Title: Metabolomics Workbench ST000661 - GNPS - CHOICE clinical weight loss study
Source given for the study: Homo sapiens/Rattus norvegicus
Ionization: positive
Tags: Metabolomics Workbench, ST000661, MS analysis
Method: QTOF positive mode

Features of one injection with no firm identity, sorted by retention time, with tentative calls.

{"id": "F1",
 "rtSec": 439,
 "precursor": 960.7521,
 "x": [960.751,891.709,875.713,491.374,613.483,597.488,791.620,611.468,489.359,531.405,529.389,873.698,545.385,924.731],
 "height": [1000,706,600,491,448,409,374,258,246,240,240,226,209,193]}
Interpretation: Neutral losses: 2 H2O to 924.731. Formula: undetermined. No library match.

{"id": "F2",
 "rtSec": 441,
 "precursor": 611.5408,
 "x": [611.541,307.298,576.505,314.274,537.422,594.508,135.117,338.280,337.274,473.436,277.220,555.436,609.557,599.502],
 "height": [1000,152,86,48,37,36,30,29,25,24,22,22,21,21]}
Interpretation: Neutral losses: H2O + NH3 to 576.505. Low-mass fragments fit 135.117 C10H15+. Formula: undetermined. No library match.

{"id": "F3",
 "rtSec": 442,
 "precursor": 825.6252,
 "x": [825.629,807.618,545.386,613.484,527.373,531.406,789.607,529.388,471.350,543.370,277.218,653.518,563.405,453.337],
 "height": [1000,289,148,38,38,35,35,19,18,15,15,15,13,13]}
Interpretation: Neutral losses: H2O to 807.618, 2 H2O to 789.607. Formula: undetermined. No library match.
